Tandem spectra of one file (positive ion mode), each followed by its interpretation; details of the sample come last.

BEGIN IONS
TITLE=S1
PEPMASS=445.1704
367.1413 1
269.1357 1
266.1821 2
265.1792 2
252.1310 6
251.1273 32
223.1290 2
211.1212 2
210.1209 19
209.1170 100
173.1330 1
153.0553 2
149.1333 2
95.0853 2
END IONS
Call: Likely formula C20H28O11 ([M+H]+, ion C20H29O11+). It comes off at 4.8 min.
Ranked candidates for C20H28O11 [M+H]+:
CCCCCc1oc(CCC(=O)OC2OC(C(=O)O)C(O)C(O)C2O)c(C(=O)O)c1C (in silico): 11%
not listed: 89%
Fragment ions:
209.1170 = C12H17O3+
251.1273 = C14H19O4+

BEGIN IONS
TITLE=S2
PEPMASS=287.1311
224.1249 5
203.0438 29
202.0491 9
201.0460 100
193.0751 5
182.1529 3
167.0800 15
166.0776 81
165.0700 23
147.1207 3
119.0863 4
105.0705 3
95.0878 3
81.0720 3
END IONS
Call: Likely 1-[(4-Chlorophenyl)phenylmethyl]piperazine, Clc1ccc(C(c2ccccc2)N2CCNCC2)cc1 (C17H19ClN2, [M+H]+). Likely class: Benzene and substituted derivatives. It comes off at 4.6 min.
Ranked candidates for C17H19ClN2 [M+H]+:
1-[(4-Chlorophenyl)phenylmethyl]piperazine, Clc1ccc(C(c2ccccc2)N2CCNCC2)cc1: 86%
not listed: 14%
Fragment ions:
119.0863 = C9H11+
165.0700 = C13H9+
166.0776 = C13H10+•
201.0460 = C13H10Cl+ from *C(c1ccccc1)c1ccc(Cl)cc1

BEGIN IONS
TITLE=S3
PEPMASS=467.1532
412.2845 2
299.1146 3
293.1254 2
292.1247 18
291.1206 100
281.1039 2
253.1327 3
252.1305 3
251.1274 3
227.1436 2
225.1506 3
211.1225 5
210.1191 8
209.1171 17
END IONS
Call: Likely formula C20H28O11 ([M+Na]+, ion C20H28NaO11+). It comes off at 4.7 min.
Fragment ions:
209.1171 = C12H17O3+
291.1206 = C14H20NaO5+

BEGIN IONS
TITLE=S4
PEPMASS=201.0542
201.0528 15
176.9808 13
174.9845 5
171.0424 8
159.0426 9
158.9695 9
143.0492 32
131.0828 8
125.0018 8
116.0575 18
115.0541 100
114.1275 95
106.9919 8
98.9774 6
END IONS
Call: Ion formula C12H9O3+; adduct and structure open. A better scan would help confirm this. It comes off at 4.1 min.
Ranked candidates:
Piperic Acid, O=C(O)C=CC=Cc1ccc2c(c1)OCO2 as [M+H-H2O]+: 30%
benzo[f][1,3]benzodioxole-4-carbaldehyde, O=Cc1c2c(cc3ccccc13)OCO2 as [M+H]+: 4%
not listed: 66%
Fragment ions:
115.0541 = C9H7+ loss of C3H2O3
143.0492 = C10H7O+ loss of C2H2O2
201.0528 = precursor

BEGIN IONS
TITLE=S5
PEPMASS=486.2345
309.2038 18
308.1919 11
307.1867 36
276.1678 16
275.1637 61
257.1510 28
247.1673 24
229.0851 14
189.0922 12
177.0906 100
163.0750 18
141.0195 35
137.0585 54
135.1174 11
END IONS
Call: Ion formula C23H36NO10+; adduct and structure open. A better scan would help confirm this. It comes off at 4.4 min.

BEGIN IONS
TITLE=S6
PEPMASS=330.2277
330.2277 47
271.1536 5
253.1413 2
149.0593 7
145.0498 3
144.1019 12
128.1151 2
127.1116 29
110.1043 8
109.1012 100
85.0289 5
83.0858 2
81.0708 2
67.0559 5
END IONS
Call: Likely formula C17H31NO5 ([M+H]+, ion C17H32NO5+). It comes off at 3.8 min.
Fragment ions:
85.0289 = C4H5O2+
109.1012 = C8H13+
127.1116 = C8H15O+
144.1019 = C7H14NO2+
149.0593 = C9H9O2+
271.1536 = C14H23O5+ loss of C3H9N
330.2277 = precursor

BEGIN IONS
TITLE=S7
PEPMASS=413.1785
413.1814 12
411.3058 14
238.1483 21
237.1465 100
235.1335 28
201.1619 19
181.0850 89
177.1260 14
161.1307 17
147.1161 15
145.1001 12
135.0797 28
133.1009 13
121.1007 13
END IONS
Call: Likely formula C18H30O9 ([M+Na]+, ion C18H30NaO9+). This ion alone may not settle the call. It comes off at 4.2 min.
Fragment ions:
121.1007 = C9H13+
133.1009 = C10H13+
135.0797 = C9H11O+
147.1161 = C11H15+
177.1260 = C10H18NaO+
181.0850 = C10H13O3+
235.1335 = C14H19O3+
237.1465 = C12H22NaO3+
413.1814 = precursor

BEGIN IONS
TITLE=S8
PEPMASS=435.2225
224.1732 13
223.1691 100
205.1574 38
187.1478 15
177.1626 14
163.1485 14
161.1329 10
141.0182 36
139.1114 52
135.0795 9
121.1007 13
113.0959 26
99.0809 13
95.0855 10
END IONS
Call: Tentative composition C20H35O10+. It comes off at 4.0 min.
Fragment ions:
95.0855 = C7H11+
99.0809 = C6H11O+
113.0959 = C7H13O+
121.1007 = C9H13+
135.0795 = C9H11O+
139.1114 = C9H15O+
141.0182 = C6H5O4+
161.1329 = C12H17+
163.1485 = C12H19+
187.1478 = C14H19+
205.1574 = C14H21O+
223.1691 = C14H23O2+

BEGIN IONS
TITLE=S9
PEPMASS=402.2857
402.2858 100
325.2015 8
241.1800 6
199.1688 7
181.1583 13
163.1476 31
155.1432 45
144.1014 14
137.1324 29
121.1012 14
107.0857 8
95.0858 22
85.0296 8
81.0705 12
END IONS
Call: Likely formula C21H39NO6 ([M+H]+, ion C21H40NO6+). It comes off at 4.5 min.
Fragment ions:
81.0705 = C6H9+
95.0858 = C7H11+
107.0857 = C8H11+
121.1012 = C9H13+
137.1324 = C10H17+
144.1014 = C7H14NO2+
155.1432 = C10H19O+
163.1476 = C12H19+
181.1583 = C12H21O+
199.1688 = C12H23O2+
241.1800 = C14H25O3+
325.2015 = C18H29O5+ loss of C3H11NO
402.2858 = precursor

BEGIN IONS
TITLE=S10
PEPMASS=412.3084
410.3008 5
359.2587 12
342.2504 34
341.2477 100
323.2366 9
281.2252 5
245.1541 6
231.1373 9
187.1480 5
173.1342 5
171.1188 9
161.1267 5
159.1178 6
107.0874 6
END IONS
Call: [M+NH4]+ of C23H38O5; probably Norcholic acid, CC(CC(=O)O)C1CCC2C3C(O)CC4CC(O)CCC4(C)C3CC(O)C12C or a near isomer. It comes off at 4.9 min.
Ranked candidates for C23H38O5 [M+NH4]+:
Norcholic acid, CC(CC(=O)O)C1CCC2C3C(O)CC4CC(O)CCC4(C)C3CC(O)C12C: 47%
CC(CCC(=O)O)C1CCC2C1C(O)CC1C2C(O)CC2CC(O)CCC21C: 10%
Noravicholic acid, CC(CC(=O)O)C1C(O)CC2C3C(O)CC4CC(O)CCC4(C)C3CCC21C: 6%
CC12CCC(O)CC1CC(O)C1C2CC(O)C2(C)C(CCCC(=O)O)CCC12: 5%
not listed: 32%
Fragment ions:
159.1178 = C12H15+
187.1480 = C14H19+
281.2252 = C21H29+
323.2366 = C23H31O+ loss of H11NO4
341.2477 = C23H33O2+ loss of H9NO3
359.2587 = C23H35O3+ loss of 2 H2O + NH3

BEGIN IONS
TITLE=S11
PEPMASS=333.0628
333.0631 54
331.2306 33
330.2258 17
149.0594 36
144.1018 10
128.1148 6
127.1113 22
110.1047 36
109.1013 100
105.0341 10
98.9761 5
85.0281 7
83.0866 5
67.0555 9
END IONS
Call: Likely Sulfadimethoxine, COc1cc(NS(=O)(=O)c2ccc(N)cc2)nc(OC)n1 (C12H14N4O4S, [M+Na]+). Likely class: Benzene and substituted derivatives. This ion alone may not settle the call. It comes off at 3.8 min.
Fragment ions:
85.0281 = C4H5O2+
105.0341 = C7H5O+
109.1013 = C8H13+
149.0594 = C9H9O2+
333.0631 = precursor

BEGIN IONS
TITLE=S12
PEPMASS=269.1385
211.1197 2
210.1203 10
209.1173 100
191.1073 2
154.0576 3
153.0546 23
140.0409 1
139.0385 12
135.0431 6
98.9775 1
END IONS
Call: [M+H]+ of C14H20O5; best candidate, uncertain: CCCCCc1oc(CCC(=O)O)c(C(=O)O)c1C. It comes off at 4.7 min.
Ranked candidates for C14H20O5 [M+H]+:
CCCCCc1oc(CCC(=O)O)c(C(=O)O)c1C: 62%
not listed: 38%
Fragment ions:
135.0431 = C8H7O2+
139.0385 = C7H7O3+
153.0546 = C8H9O3+
209.1173 = C12H17O3+ loss of C2H4O2

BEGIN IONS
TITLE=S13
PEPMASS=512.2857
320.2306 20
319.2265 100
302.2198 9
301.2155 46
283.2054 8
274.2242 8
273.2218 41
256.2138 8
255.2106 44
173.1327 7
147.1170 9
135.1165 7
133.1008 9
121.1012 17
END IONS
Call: Likely formula C26H38O9 ([M+NH4]+, ion C26H42NO9+). It comes off at 5.0 min.
Fragment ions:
121.1012 = C9H13+
133.1008 = C10H13+
135.1165 = C10H15+
147.1170 = C11H15+
173.1327 = C13H17+
255.2106 = C19H27+
273.2218 = C19H29O+
283.2054 = C20H27O+
301.2155 = C20H29O2+
319.2265 = C20H31O3+

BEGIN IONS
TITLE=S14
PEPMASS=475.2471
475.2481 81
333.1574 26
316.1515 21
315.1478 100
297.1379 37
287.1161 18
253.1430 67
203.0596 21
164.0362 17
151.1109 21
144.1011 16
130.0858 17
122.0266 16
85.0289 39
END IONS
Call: Likely formula C22H38N2O7S ([M+H]+, ion C22H39N2O7S+). It comes off at 4.1 min.
Ranked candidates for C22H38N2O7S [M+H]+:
CCCCCC=CC(CC(=O)OC(CC(=O)[O-])C[N+](C)(C)C)SCC(NC(C)=O)C(=O)O (in silico): 12%
CCCCCC=CC(CC(=O)OC(CCC(=O)[O-])[N+](C)(C)C)SCC(NC(C)=O)C(=O)O (in silico): 4%
not listed: 84%
Fragment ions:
85.0289 = C4H5O2+
122.0266 = C3H8NO2S+
130.0858 = C6H12NO2+
144.1011 = C7H14NO2+
151.1109 = C10H15O+
253.1430 = C14H21O4+
287.1161 = C10H23O7S+
297.1379 = C12H25O6S+
315.1478 = C12H27O7S+
475.2481 = precursor

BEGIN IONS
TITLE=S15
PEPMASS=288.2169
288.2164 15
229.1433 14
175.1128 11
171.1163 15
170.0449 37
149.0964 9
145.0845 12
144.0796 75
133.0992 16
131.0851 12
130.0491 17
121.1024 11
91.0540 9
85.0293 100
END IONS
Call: Tentative composition C15H30NO4+. It comes off at 3.9 min.
Fragment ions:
85.0293 = C4H5O2+
91.0540 = C7H7+
130.0491 = C5H8NO3+
131.0851 = C10H11+
149.0964 = C10H13O+
171.1163 = C13H15+
175.1128 = C12H15O+
229.1433 = C12H21O4+ loss of C3H9N
288.2164 = precursor

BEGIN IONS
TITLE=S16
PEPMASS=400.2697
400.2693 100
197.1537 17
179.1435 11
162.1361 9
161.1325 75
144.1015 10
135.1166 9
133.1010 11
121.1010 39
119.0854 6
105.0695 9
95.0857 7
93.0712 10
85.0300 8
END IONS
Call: A weak lead: CAR 14:2;O2, C21H37NO6, [M+H]+. It comes off at 3.9 min.
Fragment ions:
95.0857 = C7H11+
105.0695 = C8H9+
119.0854 = C9H11+
121.1010 = C9H13+
133.1010 = C10H13+
135.1166 = C10H15+
144.1015 = C7H14NO2+
161.1325 = C12H17+
179.1435 = C12H19O+
197.1537 = C12H21O2+
400.2693 = precursor

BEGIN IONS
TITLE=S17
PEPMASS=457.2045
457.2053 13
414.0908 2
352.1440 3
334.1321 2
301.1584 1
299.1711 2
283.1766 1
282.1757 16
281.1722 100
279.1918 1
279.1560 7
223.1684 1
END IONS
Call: Likely formula C20H34O10 ([M+Na]+, ion C20H34NaO10+). This ion alone may not settle the call. It comes off at 4.0 min.
Fragment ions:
279.1560 = C14H24NaO4+
281.1722 = C14H26NaO4+
457.2053 = precursor

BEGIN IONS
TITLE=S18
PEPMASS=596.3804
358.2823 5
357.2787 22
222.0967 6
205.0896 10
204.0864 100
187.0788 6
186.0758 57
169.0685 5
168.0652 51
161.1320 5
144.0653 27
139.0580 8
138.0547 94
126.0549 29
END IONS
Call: Tentatively CC(=O)NC1C(OC2CC3C4CCC(C(C)CCC(=O)O)C4(C)CCC3C3(C)CCC(O)CC23)OC(CO)C(O)C1O or a related isomer (C32H53NO9, [M+H]+). It comes off at 4.6 min.
Ranked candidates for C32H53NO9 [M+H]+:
CC(=O)NC1C(OC2CC3C4CCC(C(C)CCC(=O)O)C4(C)CCC3C3(C)CCC(O)CC23)OC(CO)C(O)C1O: 11%
CC(=O)NC1C(OC2CCC3(C)C(C2)CC(O)C2C3CCC3(C)C(C(C)CCC(=O)O)CCC23)OC(CO)C(O)C1O: 8%
CC(=O)NC1C(OC2CC3CC(O)CCC3(C)C3CCC4(C)C(C(C)CCC(=O)O)CCC4C23)OC(CO)C(O)C1O: 5%
CC(=O)NC1C(OC2CCC3(C)C(CCC4C3CC(O)C3(C)C(C(C)CCC(=O)O)CCC43)C2)OC(CO)C(O)C1O: 5%
CC(=O)NC1C(OC2CCC3(C)C(C2)C(O)CC2C4CCC(C(C)CCC(=O)O)C4(C)CCC23)OC(CO)C(O)C1O: 4%
not listed: 67%
Fragment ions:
126.0549 = C6H8NO2+
138.0547 = C7H8NO2+
144.0653 = C6H10NO3+
161.1320 = C12H17+
168.0652 = C8H10NO3+
186.0758 = C8H12NO4+
204.0864 = C8H14NO5+
222.0967 = C8H16NO6+
357.2787 = C24H37O2+

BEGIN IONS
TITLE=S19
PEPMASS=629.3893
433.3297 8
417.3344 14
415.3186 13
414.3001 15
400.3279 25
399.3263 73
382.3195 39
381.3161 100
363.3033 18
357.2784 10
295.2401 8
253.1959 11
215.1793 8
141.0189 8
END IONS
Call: Likely formula C33H56O11 ([M+H]+, ion C33H57O11+). It comes off at 4.8 min.

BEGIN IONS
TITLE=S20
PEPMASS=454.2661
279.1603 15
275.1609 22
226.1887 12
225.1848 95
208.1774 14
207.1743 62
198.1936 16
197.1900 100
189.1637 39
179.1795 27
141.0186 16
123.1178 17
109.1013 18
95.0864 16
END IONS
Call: Likely formula C20H36O10 ([M+NH4]+, ion C20H40NO10+). A better scan would help confirm this. It comes off at 4.5 min.
Fragment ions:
95.0864 = C7H11+
109.1013 = C8H13+
141.0186 = C6H5O4+
179.1795 = C13H23+
189.1637 = C14H21+
197.1900 = C13H25O+
207.1743 = C14H23O+
225.1848 = C14H25O2+

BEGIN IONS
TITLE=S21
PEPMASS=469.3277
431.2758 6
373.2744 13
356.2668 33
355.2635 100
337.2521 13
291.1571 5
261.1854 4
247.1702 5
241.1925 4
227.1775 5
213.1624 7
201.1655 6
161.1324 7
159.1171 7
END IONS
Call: Low-mass fragments fit 161.1324 C12H17+, 159.1171 C12H15+. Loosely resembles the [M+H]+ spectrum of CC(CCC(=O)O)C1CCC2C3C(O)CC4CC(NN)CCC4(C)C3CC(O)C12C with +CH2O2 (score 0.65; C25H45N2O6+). It comes off at 4.5 min.

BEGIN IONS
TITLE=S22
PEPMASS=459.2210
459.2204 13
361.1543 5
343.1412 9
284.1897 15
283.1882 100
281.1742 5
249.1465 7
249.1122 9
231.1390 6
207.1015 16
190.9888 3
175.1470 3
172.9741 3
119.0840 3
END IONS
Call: Likely formula C20H36O10 ([M+Na]+, ion C20H36NaO10+). It comes off at 4.5 min.
Fragment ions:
207.1015 = C12H15O3+
231.1390 = C15H19O2+
249.1122 = C14H17O4+
249.1465 = C13H22NaO3+
281.1742 = C16H25O4+
283.1882 = C14H28NaO4+
459.2204 = precursor

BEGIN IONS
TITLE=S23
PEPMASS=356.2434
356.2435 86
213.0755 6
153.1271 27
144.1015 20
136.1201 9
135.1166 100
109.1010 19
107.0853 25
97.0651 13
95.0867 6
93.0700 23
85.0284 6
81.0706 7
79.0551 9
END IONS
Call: Likely formula C19H33NO5 ([M+H]+, ion C19H34NO5+). It comes off at 4.3 min.
Fragment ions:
79.0551 = C6H7+
81.0706 = C6H9+
85.0284 = C4H5O2+
93.0700 = C7H9+
97.0651 = C6H9O+
107.0853 = C8H11+
109.1010 = C8H13+
135.1166 = C10H15+
144.1015 = C7H14NO2+
153.1271 = C10H17O+
213.0755 = C10H13O5+
356.2435 = precursor

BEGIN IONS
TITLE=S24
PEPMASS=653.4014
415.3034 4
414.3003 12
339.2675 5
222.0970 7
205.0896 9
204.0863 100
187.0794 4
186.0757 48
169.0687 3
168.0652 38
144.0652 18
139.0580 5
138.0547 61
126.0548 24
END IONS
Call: Tentatively CC(=O)NC1C(OC2CCC3(C)C(C2)CC(O)C2C3CCC3(C)C(C(C)CCC(=O)NCC(=O)O)CCC23)OC(CO)C(O)C1O or a related isomer (C34H56N2O10, [M+H]+). Likely class: Steroids and steroid derivatives. It comes off at 4.3 min.
Ranked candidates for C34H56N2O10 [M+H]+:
CC(=O)NC1C(OC2CC3CC(O)CCC3(C)C3CCC4(C)C(C(C)CCC(=O)NCC(=O)O)CCC4C23)OC(CO)C(O)C1O: 30%
CC(=O)NC1C(OC2CCC3(C)C(C2)CC(O)C2C3CCC3(C)C(C(C)CCC(=O)NCC(=O)O)CCC23)OC(CO)C(O)C1O: 20%
not listed: 50%
Fragment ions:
126.0548 = C6H8NO2+
138.0547 = C7H8NO2+
144.0652 = C6H10NO3+
168.0652 = C8H10NO3+
186.0757 = C8H12NO4+
204.0863 = C8H14NO5+
222.0970 = C8H16NO6+
339.2675 = C24H35O+
414.3003 = C26H40NO3+

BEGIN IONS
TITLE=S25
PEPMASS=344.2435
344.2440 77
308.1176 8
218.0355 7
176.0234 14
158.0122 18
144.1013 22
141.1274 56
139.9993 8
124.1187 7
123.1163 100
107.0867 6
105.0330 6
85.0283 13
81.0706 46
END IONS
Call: Likely formula C18H33NO5 ([M+H]+, ion C18H34NO5+). It comes off at 4.3 min.
Fragment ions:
81.0706 = C6H9+
85.0283 = C4H5O2+
105.0330 = C7H5O+
123.1163 = C9H15+
141.1274 = C9H17O+
144.1013 = C7H14NO2+
344.2440 = precursor

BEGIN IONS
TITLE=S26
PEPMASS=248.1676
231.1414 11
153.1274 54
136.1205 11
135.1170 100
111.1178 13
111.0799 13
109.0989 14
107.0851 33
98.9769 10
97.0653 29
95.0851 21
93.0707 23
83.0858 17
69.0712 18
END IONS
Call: Ion formula C12H26NO2S+; adduct and structure open. A better scan would help confirm this. It comes off at 4.4 min.
Fragment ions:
83.0858 = C6H11+
93.0707 = C7H9+
95.0851 = C7H11+
97.0653 = C6H9O+
107.0851 = C8H11+
111.0799 = C7H11O+
135.1170 = C10H15+
153.1274 = C10H17O+ loss of C2H9NOS
231.1414 = C12H23O2S+ loss of NH3

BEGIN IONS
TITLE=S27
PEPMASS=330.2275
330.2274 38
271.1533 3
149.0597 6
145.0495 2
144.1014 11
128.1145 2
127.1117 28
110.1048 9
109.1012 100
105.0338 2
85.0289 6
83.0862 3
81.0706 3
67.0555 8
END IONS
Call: Likely formula C17H31NO5 ([M+H]+, ion C17H32NO5+). It comes off at 3.9 min.
Fragment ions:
85.0289 = C4H5O2+
109.1012 = C8H13+
127.1117 = C8H15O+
144.1014 = C7H14NO2+
149.0597 = C9H9O2+
330.2274 = precursor

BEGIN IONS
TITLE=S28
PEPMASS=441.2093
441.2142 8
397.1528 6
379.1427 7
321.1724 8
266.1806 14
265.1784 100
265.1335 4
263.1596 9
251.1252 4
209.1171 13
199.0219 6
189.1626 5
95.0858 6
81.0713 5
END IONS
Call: Likely formula C20H34O9 ([M+Na]+, ion C20H34NaO9+). It comes off at 4.7 min.
Fragment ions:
95.0858 = C7H11+
189.1626 = C14H21+
199.0219 = C6H8NaO6+
209.1171 = C12H17O3+
251.1252 = C12H20NaO4+
265.1784 = C14H26NaO3+
441.2142 = precursor

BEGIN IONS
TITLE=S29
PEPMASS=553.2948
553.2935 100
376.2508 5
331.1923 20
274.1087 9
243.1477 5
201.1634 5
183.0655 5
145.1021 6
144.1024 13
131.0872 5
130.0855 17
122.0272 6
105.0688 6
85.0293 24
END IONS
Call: Low-mass fragments fit 145.1021 C11H13+, 144.1024 C7H14NO2+, 85.0293 C4H5O2+. It comes off at 5.0 min.

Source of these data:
Sample origin: Homo sapiens
Instrument: impact
Preparation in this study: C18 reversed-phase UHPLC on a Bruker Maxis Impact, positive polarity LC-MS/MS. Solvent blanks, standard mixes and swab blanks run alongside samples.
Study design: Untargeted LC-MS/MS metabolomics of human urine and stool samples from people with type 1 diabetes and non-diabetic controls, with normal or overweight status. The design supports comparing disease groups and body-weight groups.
Run details: method: C18 RP-UHPLC, positive mode, Bruker Maxis Impact; material: Urine; clinical group: non-type 1 diabetes
Dataset: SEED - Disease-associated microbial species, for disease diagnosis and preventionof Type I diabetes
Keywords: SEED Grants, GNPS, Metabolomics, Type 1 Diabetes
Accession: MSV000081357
